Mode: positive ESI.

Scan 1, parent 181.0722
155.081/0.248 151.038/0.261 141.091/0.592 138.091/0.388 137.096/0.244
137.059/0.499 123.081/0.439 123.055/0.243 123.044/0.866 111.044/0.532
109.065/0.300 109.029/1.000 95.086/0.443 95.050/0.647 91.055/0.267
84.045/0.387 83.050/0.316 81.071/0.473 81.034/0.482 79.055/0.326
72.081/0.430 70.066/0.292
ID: Ion formula probably C7H9N4O2+. RT 471 s.

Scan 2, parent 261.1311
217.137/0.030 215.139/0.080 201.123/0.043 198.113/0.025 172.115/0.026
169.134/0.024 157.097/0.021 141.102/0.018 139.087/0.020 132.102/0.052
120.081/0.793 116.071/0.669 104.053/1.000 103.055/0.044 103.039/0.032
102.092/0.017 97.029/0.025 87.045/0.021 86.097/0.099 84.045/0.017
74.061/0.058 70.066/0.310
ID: Small ions: 132.102 C6H14NO2+, 120.081 C8H10N+, 116.071 C5H10NO2+, 86.097 C5H12N+, 74.061 C3H8NO+. No formula scored well. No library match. RT 458 s.

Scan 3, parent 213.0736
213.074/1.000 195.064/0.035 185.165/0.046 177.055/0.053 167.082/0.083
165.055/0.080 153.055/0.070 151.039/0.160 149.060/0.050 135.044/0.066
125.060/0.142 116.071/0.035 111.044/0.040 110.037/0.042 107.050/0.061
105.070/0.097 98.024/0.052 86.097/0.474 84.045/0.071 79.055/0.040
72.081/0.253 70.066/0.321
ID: Small ions: 167.082 C8H11N2O2+, 84.045 C4H6NO+. No formula scored well. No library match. RT 467 s.

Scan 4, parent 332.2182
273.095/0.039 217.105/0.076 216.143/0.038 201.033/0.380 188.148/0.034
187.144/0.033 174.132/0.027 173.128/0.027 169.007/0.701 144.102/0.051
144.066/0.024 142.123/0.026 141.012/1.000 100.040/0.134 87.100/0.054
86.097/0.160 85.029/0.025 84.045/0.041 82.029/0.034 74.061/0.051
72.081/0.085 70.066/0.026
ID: Composition C15H30N3O5+; not identified further. A better scan would help confirm this. Much of the strong signal is not assigned to this ion. RT 466 s.

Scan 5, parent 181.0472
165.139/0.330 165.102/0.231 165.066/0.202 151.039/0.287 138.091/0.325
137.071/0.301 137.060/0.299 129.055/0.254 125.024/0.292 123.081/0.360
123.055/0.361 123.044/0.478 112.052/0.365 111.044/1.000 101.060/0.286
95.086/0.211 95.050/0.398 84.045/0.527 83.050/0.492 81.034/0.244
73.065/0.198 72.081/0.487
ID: Small ions: 129.055 C6H9O3+, 125.024 C6H5O3+, 123.055 C6H7N2O+, 111.044 C6H7O2+, 101.060 C5H9O2+, 95.050 C6H7O+, 83.050 C5H7O+, 81.034 C5H5O+. No formula scored well. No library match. RT 459 s.

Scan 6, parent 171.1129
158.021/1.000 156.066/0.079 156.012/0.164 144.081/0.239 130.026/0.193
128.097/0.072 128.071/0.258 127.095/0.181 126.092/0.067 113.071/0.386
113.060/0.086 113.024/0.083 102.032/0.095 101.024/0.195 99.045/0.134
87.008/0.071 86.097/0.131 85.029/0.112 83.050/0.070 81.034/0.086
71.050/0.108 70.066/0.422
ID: C8H15N2O2+; most likely C8H14N2O2 as [M+H]+. No structure assigned. Much of the strong signal is not assigned to this ion. RT 471 s.

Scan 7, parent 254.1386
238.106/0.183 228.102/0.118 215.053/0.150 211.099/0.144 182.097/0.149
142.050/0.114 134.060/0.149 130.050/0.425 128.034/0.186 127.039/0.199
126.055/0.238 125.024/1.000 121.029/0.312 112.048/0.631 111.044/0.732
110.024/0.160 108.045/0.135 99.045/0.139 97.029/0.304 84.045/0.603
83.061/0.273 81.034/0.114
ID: C13H20NO4+; most likely C13H19NO4 as [M+H]+. No structure assigned. Class: Carboxylic acids and derivatives. A better scan would help confirm this. RT 471 s.
Peaks:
  m/z 81.034 C5H5O+
  m/z 84.045 C4H6NO+
  m/z 97.029 C5H5O2+
  m/z 99.045 C5H7O2+
  m/z 108.045 C6H6NO+
  m/z 110.024 C5H4NO2+
  m/z 111.044 C6H7O2+
  m/z 121.029 C7H5O2+
  m/z 125.024 C6H5O3+
  m/z 126.055 C6H8NO2+
  m/z 127.039 C6H7O3+
  m/z 128.034 C5H6NO3+
  m/z 130.050 C5H8NO3+
  m/z 134.060 C8H8NO+
  m/z 142.050 C6H8NO3+
  m/z 182.097 C13H12N+ (H8O4 lost)

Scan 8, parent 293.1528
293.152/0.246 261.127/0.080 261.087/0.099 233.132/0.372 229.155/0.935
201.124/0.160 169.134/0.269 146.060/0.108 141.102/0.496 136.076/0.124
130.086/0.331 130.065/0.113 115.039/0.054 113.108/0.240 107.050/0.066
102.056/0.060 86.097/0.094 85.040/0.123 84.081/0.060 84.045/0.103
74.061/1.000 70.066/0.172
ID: C12H25N2O4S+; most likely C12H24N2O4S as [M+H]+. No structure assigned. RT 466 s.
Peaks:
  m/z 70.066 C4H8N+
  m/z 74.061 C3H8NO+
  m/z 84.045 C4H6NO+
  m/z 84.081 C5H10N+
  m/z 85.040 C3H5N2O+
  m/z 86.097 C5H12N+
  m/z 102.056 C4H8NO2+
  m/z 107.050 C7H7O+
  m/z 113.108 C6H13N2+
  m/z 115.039 C5H7O3+
  m/z 130.065 C9H8N+
  m/z 130.086 C6H12NO2+
  m/z 136.076 C8H10NO+
  m/z 141.102 C7H13N2O+
  m/z 146.060 C9H8NO+
  m/z 169.134 C9H17N2O+
  m/z 201.124 C9H17N2O3+ (C3H8OS lost)
  m/z 229.155 C11H21N2O3+ (CH4OS lost)
  m/z 233.132 C10H21N2O2S+ (C2H4O2 lost)
  m/z 261.127 C11H21N2O3S+ (CH4O lost)
  m/z 293.152 C12H25N2O4S+ (precursor)

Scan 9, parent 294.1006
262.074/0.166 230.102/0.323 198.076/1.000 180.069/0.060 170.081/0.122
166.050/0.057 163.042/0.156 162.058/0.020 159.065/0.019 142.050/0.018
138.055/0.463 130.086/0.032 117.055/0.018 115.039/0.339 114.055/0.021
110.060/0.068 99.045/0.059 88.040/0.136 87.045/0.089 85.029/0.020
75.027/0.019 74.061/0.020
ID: C11H20NO6S+; most likely C11H19NO6S as [M+H]+. No structure assigned. RT 464 s.
Peaks:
  m/z 87.045 C4H7O2+
  m/z 88.040 C3H6NO2+
  m/z 99.045 C5H7O2+
  m/z 110.060 C6H8NO+
  m/z 115.039 C5H7O3+
  m/z 138.055 C7H8NO2+
  m/z 163.042 C6H11O3S+
  m/z 166.050 C8H8NO3+
  m/z 170.081 C8H12NO3+
  m/z 180.069 C6H14NO3S+
  m/z 198.076 C9H12NO4+ (C2H8O2S lost)
  m/z 230.102 C10H16NO5+ (CH4OS lost)
  m/z 262.074 C10H16NO5S+ (CH4O lost)

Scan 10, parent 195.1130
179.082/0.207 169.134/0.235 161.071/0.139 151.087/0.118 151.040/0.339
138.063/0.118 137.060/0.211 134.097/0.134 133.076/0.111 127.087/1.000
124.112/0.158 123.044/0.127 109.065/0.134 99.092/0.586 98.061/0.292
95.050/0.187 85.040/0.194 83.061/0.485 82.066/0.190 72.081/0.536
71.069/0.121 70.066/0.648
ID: C10H15N2O2+; most likely C10H14N2O2 as [M+H]+. No structure assigned. RT 464 s.
Peaks:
  m/z 70.066 C4H8N+
  m/z 72.081 C4H10N+
  m/z 82.066 C5H8N+
  m/z 83.061 C4H7N2+
  m/z 85.040 C3H5N2O+
  m/z 95.050 C6H7O+
  m/z 98.061 C5H8NO+ (C5H7NO lost)
  m/z 99.092 C5H11N2+ (C5H4O2 lost)
  m/z 109.065 C7H9O+ (C3H6N2O lost)
  m/z 123.044 C7H7O2+ (C3H8N2 lost)
  m/z 124.112 C8H14N+ (C2HNO2 lost)
  m/z 127.087 C6H11N2O+ (C4H4O lost)
  m/z 133.076 C8H9N2+ (C2H6O2 lost)
  m/z 134.097 C9H12N+ (CH3NO2 lost)
  m/z 137.060 C8H9O2+ (C2H6N2 lost)
  m/z 151.087 C8H11N2O+ (C2H4O lost)
  m/z 161.071 C9H9N2O+ (CH6O lost)
  m/z 179.082 C9H11N2O2+ (CH4 lost)

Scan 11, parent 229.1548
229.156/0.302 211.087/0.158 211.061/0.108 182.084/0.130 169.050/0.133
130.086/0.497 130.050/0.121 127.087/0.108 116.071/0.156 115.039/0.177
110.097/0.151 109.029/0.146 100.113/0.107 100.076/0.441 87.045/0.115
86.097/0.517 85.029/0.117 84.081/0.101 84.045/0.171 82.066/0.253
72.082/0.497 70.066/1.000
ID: C11H21N2O3+; most likely C11H20N2O3 as [M+H]+. No structure assigned. RT 468 s.
Peaks:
  m/z 70.066 C4H8N+
  m/z 72.082 C4H10N+
  m/z 82.066 C5H8N+
  m/z 84.045 C4H6NO+
  m/z 84.081 C5H10N+
  m/z 85.029 C4H5O2+
  m/z 86.097 C5H12N+
  m/z 87.045 C4H7O2+
  m/z 100.076 C5H10NO+
  m/z 100.113 C6H14N+
  m/z 109.029 C6H5O2+
  m/z 110.097 C7H12N+
  m/z 115.039 C5H7O3+
  m/z 116.071 C5H10NO2+
  m/z 127.087 C6H11N2O+
  m/z 130.050 C5H8NO3+ (C6H13N lost)
  m/z 130.086 C6H12NO2+ (C5H9NO lost)
  m/z 229.156 C11H21N2O3+ (precursor)

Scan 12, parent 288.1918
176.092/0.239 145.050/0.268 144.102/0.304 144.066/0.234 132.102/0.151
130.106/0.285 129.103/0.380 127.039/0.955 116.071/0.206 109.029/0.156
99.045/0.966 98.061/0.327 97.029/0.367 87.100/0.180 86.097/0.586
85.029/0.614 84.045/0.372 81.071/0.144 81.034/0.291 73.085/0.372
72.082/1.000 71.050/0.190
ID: Small ions: 145.050 C6H9O4+, 144.102 C7H14NO2+, 144.066 C6H10NO3+, 132.102 C6H14NO2+, 129.103 C6H13N2O+, 127.039 C6H7O3+, 116.071 C5H10NO2+, 109.029 C6H5O2+, 99.045 C5H7O2+, 98.061 C5H8NO+, 97.029 C5H5O2+, 86.097 C5H12N+, 85.029 C4H5O2+, 84.045 C4H6NO+, 81.071 C6H9+, 81.034 C5H5O+. No formula scored well. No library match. RT 465 s.

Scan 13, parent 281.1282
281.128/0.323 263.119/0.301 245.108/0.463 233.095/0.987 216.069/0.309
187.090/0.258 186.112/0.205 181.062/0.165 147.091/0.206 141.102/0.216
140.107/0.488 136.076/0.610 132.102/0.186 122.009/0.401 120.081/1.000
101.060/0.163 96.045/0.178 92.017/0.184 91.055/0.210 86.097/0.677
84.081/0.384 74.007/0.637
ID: Neutral losses: H2O to 263.119, 2 H2O to 245.108. Small ions: 141.102 C7H13N2O+, 140.107 C8H14NO+, 136.076 C8H10NO+, 132.102 C6H14NO2+, 120.081 C8H10N+, 101.060 C5H9O2+, 96.045 C5H6NO+, 91.055 C7H7+, 86.097 C5H12N+, 84.081 C5H10N+. No formula scored well. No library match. RT 461 s.

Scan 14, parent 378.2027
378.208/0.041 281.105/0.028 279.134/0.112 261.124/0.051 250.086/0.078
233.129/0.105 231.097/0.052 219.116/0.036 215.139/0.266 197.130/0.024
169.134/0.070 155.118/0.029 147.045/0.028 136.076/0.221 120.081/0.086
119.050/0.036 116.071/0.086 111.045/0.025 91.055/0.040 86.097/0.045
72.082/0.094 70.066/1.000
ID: Tentatively Tyr-Pro-Val, CC(C)C(NC(=O)C1CCCN1C(=O)C(N)Cc1ccc(O)cc1)C(=O)O or a related isomer (C19H27N3O5, [M+H]+). RT 461 s.
Peaks:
  m/z 70.066 C4H8N+
  m/z 72.082 C4H10N+
  m/z 86.097 C5H12N+
  m/z 116.071 C5H10NO2+
  m/z 120.081 C8H10N+
  m/z 136.076 C8H10NO+
  m/z 169.134 C9H17N2O+
  m/z 215.139 C10H19N2O3+
  m/z 233.129 C13H17N2O2+
  m/z 250.086 C16H12NO2+
  m/z 261.124 C14H17N2O3+
  m/z 279.134 C14H19N2O4+ (C5H9NO lost)
Ranked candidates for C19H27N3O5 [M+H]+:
  Tyr-Pro-Val, CC(C)C(NC(=O)C1CCCN1C(=O)C(N)Cc1ccc(O)cc1)C(=O)O (0.66)
  not listed (0.34)

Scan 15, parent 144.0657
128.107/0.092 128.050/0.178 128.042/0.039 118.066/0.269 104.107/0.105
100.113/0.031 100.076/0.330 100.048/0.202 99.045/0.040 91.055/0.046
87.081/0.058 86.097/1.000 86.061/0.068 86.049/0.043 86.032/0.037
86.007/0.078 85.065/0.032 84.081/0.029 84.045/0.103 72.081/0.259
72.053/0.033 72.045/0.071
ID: Ion formula probably C6H10NO3+. Much of the strong signal is not assigned to this ion. RT 468 s.

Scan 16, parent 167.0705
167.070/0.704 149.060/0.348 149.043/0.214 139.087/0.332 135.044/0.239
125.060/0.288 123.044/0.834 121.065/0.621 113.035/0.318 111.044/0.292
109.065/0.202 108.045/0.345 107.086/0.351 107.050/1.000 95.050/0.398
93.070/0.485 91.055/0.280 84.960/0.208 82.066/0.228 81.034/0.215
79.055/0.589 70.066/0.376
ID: Neutral losses: H2O to 149.060, CH2O2 to 121.065, C2H4O2 to 107.050, C2H2O3 to 93.070. Small ions: 125.060 C7H9O2+, 123.044 C7H7O2+, 121.065 C8H9O+, 113.035 C4H5N2O2+, 111.044 C6H7O2+, 109.065 C7H9O+, 108.045 C6H6NO+, 107.086 C8H11+, 107.050 C7H7O+, 95.050 C6H7O+, 93.070 C7H9+, 91.055 C7H7+, 81.034 C5H5O+, 79.055 C6H7+. No formula scored well. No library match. RT 467 s.

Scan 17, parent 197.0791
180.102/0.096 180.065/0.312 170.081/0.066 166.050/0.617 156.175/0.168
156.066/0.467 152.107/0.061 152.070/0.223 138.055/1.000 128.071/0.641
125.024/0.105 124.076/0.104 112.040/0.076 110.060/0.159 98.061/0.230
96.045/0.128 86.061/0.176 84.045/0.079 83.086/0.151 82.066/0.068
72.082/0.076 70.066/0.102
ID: Small ions: 166.050 C8H8NO3+, 156.066 C7H10NO3+, 138.055 C7H8NO2+, 128.071 C6H10NO2+, 125.024 C6H5O3+, 124.076 C7H10NO+, 86.061 C4H8NO+, 83.086 C6H11+. No formula scored well. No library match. RT 461 s.

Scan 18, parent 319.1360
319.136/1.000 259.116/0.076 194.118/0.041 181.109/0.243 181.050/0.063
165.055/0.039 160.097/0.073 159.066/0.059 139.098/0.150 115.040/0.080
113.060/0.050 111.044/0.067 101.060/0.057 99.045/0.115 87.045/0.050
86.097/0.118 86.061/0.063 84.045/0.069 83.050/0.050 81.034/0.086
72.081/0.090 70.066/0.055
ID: Neutral losses: C2H4O2 to 259.116. Small ions: 160.097 C7H14NO3+, 139.098 C6H11N4+, 115.040 C5H7O3+, 113.060 C6H9O2+, 111.044 C6H7O2+, 101.060 C5H9O2+, 99.045 C5H7O2+, 86.097 C5H12N+, 86.061 C4H8NO+, 84.045 C4H6NO+, 83.050 C5H7O+, 81.034 C5H5O+. Ranked ion formulas (unconfirmed): C10H19N6O6+ (83% of fragment height). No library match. RT 469 s.

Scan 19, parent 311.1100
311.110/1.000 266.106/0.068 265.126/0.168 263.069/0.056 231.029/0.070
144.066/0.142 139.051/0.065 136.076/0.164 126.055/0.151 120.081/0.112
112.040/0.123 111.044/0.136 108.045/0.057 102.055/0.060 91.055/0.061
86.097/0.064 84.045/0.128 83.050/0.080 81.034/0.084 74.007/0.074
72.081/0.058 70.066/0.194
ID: Small ions: 144.066 C6H10NO3+, 139.051 C6H7N2O2+, 136.076 C8H10NO+, 126.055 C6H8NO2+, 120.081 C8H10N+, 112.040 C5H6NO2+, 111.044 C6H7O2+, 108.045 C6H6NO+, 102.055 C4H8NO2+, 91.055 C7H7+, 86.097 C5H12N+, 83.050 C5H7O+, 81.034 C5H5O+. No formula scored well. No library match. RT 463 s.

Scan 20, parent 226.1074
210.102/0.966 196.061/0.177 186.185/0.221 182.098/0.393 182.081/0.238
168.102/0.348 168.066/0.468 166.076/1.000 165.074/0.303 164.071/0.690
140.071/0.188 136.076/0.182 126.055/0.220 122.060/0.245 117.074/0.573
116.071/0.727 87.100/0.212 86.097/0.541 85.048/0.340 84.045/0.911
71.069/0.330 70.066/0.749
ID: Composition C11H16NO4+; not identified further. A better scan would help confirm this. RT 472 s.
Peaks:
  m/z 70.066 C4H8N+
  m/z 84.045 C4H6NO+
  m/z 86.097 C5H12N+
  m/z 116.071 C5H10NO2+
  m/z 122.060 C7H8NO+
  m/z 126.055 C6H8NO2+
  m/z 136.076 C8H10NO+ (C3H6O3 lost)
  m/z 140.071 C7H10NO2+ (C4H6O2 lost)
  m/z 164.071 C9H10NO2+ (C2H6O2 lost)
  m/z 168.066 C8H10NO3+ (C3H6O lost)
  m/z 168.102 C9H14NO2+ (C2H2O2 lost)
  m/z 182.081 C9H12NO3+ (C2H4O lost)
  m/z 196.061 C9H10NO4+ (C2H6 lost)

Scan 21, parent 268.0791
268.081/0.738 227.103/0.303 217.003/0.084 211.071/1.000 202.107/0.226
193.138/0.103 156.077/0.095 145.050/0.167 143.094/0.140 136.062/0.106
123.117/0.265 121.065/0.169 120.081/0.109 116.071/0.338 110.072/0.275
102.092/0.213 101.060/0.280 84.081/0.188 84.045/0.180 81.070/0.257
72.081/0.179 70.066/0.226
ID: Ion formula probably C10H15NNaO6+. This ion alone may not settle the call. RT 462 s.
Peaks:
  m/z 70.066 C4H8N+
  m/z 72.081 C4H10N+
  m/z 81.070 C6H9+
  m/z 84.045 C4H6NO+
  m/z 84.081 C5H10N+
  m/z 101.060 C5H9O2+
  m/z 102.092 C5H12NO+
  m/z 116.071 C5H10NO2+
  m/z 120.081 C8H10N+
  m/z 121.065 C8H9O+
  m/z 136.062 C4H10NO4+
  m/z 145.050 C6H9O4+
  m/z 268.081 C10H15NNaO6+ (precursor)

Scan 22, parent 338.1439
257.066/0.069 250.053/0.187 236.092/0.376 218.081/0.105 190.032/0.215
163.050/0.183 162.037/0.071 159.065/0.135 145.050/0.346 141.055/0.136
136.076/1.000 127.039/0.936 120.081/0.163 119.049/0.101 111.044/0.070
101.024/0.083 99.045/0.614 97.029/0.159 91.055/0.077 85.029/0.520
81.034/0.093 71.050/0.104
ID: Ion formula probably C13H24NO9+. RT 465 s.
Peaks:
  m/z 71.050 C4H7O+
  m/z 81.034 C5H5O+
  m/z 85.029 C4H5O2+
  m/z 91.055 C7H7+
  m/z 97.029 C5H5O2+
  m/z 99.045 C5H7O2+
  m/z 101.024 C4H5O3+
  m/z 111.044 C6H7O2+
  m/z 119.049 C8H7O+
  m/z 127.039 C6H7O3+
  m/z 141.055 C7H9O3+
  m/z 145.050 C6H9O4+
  m/z 159.065 C7H11O4+
  m/z 218.081 C12H12NO3+
  m/z 236.092 C12H14NO4+
  m/z 257.066 C11H13O7+ (C2H11NO2 lost)

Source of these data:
Organism listed for the study: Streptomyces
Instrument: Q Exactive
Genotype: wild type
Extract: methanol
Study: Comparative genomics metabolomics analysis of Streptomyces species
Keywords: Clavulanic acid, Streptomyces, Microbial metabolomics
